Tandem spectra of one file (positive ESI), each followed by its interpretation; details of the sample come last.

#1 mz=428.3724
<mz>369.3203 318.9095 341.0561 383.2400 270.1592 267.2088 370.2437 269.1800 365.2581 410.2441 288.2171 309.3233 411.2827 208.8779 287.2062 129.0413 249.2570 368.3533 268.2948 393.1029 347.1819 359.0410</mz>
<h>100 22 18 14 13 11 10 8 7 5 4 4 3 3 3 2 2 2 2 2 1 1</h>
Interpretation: Ion formula probably C25H50NO4+. Retention 1392 s.

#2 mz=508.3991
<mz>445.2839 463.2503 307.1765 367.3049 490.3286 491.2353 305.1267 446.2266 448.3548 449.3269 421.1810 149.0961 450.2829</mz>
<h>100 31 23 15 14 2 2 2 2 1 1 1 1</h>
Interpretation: Ion formula probably C30H54NO5+. This scan alone may not settle the call. Some main peaks are unassigned, so the spectrum may be mixed. Retention 1405 s.

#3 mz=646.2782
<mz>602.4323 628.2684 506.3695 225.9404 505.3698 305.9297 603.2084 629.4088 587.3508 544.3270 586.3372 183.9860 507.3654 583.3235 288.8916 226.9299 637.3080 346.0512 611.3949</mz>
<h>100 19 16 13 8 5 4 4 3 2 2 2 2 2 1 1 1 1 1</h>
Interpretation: Ion formula probably C32H44N3O9S+. This scan alone may not settle the call. Some main peaks are unassigned, so the spectrum may be mixed. Retention 1372 s.

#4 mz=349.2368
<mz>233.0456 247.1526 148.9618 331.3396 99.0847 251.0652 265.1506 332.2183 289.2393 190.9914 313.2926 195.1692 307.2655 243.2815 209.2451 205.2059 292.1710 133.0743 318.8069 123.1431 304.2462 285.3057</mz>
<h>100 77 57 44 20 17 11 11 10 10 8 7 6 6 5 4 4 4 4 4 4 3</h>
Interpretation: The ion is C21H33O4+. This scan alone may not settle the call. Some main peaks are unassigned, so the spectrum may be mixed. Retention 1384 s.

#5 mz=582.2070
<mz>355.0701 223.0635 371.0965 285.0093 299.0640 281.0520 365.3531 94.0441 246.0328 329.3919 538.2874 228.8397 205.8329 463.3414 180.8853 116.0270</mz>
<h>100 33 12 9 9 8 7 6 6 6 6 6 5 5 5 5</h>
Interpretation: Reads as siloxane background ion. Estimated probability 0.95. Retention 1426 s.

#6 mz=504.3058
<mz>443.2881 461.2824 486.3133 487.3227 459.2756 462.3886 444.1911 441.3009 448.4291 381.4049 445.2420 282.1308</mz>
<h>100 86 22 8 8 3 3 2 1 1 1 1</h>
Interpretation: The ion is C23H48NNaO7P+. This scan alone may not settle the call. Some main peaks are unassigned, so the spectrum may be mixed. Retention 1401 s.

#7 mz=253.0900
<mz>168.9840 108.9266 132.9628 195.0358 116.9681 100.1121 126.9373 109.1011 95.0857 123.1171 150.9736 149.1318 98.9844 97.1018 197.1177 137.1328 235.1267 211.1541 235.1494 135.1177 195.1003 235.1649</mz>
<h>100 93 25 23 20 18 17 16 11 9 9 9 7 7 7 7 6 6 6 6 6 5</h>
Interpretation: Small ions: 135.1177 C10H15+, 123.1171 C9H15+, 109.1011 C8H13+, 97.1018 C7H13+, 95.0857 C7H11+. Retention 1422 s.

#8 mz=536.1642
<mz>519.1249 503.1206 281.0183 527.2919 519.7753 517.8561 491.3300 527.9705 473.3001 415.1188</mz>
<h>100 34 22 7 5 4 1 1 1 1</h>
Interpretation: Reads as siloxane background ion. This scan alone may not settle the call. Estimated probability 0.93. Retention 1391 s.

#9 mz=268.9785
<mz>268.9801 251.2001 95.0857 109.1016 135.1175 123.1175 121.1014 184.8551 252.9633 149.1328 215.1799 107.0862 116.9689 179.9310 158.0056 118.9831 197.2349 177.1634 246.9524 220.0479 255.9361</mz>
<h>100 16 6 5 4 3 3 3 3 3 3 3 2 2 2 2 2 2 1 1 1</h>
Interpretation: Unassigned. Retention 1429 s.

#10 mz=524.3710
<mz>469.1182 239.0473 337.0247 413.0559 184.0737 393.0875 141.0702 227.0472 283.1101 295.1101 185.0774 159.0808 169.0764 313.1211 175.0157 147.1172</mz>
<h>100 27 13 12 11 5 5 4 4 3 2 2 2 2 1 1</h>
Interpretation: The ion is C26H55NO7P+. Some main peaks are unassigned, so the spectrum may be mixed. Retention 1297 s.

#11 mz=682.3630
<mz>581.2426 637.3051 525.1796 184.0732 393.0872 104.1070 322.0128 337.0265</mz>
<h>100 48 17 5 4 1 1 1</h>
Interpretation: Mass differences fit C2H7N to 637.3051. Formula candidates: C31H56NO15+ 0.74. Under C31H56NO15+: fragment formulas: 637.3051 C29H49O15+, 581.2426 C25H41O15+, 525.1796 C21H33O15+, 393.0872 C11H21O15+. Retention 1351 s.

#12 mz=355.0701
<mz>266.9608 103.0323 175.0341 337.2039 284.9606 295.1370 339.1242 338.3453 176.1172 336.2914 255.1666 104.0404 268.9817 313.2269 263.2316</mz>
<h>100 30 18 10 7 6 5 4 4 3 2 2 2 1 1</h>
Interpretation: Reads as siloxane background ion. This scan alone may not settle the call. Estimated probability 0.93. Retention 1427 s.

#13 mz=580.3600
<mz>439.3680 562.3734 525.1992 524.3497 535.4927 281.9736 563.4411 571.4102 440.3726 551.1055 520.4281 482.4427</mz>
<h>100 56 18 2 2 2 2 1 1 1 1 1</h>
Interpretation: A weak lead: PE 23:1;O, C28H54NO9P, [M+H]+. This scan alone may not settle the call. Estimated probability 0.70. Retention 1382 s.

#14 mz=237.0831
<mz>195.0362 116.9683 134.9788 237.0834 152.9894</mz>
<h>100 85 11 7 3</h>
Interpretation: Probably not a sample metabolite as such: calcium adduct ion, CaC8H21O3S+. Estimated probability 0.93. Retention 1393 s.

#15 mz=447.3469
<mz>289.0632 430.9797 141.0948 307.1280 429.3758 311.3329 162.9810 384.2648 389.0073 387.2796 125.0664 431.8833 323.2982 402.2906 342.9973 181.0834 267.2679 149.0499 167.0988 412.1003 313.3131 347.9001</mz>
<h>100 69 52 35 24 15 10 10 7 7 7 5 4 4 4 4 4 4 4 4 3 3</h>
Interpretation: Ion formula probably C28H47O4+. This scan alone may not settle the call. Some main peaks are unassigned, so the spectrum may be mixed. Retention 1357 s.

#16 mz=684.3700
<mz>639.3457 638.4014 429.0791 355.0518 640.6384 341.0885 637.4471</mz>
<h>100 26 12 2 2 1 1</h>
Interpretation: Reads as siloxane background ion. This scan alone may not settle the call. Estimated probability 0.93. Retention 1285 s.

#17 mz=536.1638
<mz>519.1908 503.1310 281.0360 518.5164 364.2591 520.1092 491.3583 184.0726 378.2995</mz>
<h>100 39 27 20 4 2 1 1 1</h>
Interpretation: Reads as siloxane background ion. This scan alone may not settle the call. Estimated probability 0.93. Retention 1320 s.

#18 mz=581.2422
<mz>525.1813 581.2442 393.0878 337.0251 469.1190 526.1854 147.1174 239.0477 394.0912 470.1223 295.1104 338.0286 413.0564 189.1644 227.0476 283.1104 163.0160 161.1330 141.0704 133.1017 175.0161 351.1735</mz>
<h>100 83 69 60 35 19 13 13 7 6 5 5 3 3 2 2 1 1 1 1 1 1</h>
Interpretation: Mass differences fit C4H8 to 525.1813. Small ions: 147.1174 C11H15+. Retention 1290 s.

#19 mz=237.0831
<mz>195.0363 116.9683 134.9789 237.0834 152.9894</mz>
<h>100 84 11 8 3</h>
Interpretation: Probably not a sample metabolite as such: calcium adduct ion, CaC8H21O3S+. Estimated probability 0.93. Retention 1325 s.

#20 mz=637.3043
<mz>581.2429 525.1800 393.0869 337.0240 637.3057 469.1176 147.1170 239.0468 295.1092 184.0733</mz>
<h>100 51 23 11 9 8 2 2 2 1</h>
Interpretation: Tentatively CC(C)(C)c1ccc(OP2(=O)OCC3(CO2)COP(=O)(Oc2ccc(C(C)(C)C)cc2C(C)(C)C)OC3)c(C(C)(C)C)c1 (C33H50O8P2, [M+H]+). This scan alone may not settle the call. Estimated probability 0.57. Retention 1346 s.
Ranked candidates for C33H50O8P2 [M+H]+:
  CC(C)(C)c1ccc(OP2(=O)OCC3(CO2)COP(=O)(Oc2ccc(C(C)(C)C)cc2C(C)(C)C)OC3)c(C(C)(C)C)c1 (57%)
  other (43%)
Peaks:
  337.0240 C11H15O8P2+
  393.0869 C15H23O8P2+
  469.1176 C21H27O8P2+
  525.1800 C25H35O8P2+
  581.2429 C29H43O8P2+ (C4H8 lost)
  637.3057 C33H51O8P2+ (precursor)

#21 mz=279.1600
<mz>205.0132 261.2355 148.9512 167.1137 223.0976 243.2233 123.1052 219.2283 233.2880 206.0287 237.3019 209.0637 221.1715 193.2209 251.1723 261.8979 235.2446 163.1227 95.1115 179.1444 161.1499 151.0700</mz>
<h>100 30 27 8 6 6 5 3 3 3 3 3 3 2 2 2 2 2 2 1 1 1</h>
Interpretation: The ion is C16H23O4+. This scan alone may not settle the call. Some main peaks are unassigned, so the spectrum may be mixed. Retention 1373 s.

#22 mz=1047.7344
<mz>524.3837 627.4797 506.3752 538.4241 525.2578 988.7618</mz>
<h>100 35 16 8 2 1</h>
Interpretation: The ion is C52H109N2O14P2+. This scan alone may not settle the call. Some main peaks are unassigned, so the spectrum may be mixed. Retention 1370 s.

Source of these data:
Organism or sample type: Mus musculus
Mass spectrometer: LTQ Orbitrap Velos
Sample metadata: time: 2 days; material: lung; method: lipidomics LC-MS/MS positive mode, LTQ Orbitrap Velos
Project: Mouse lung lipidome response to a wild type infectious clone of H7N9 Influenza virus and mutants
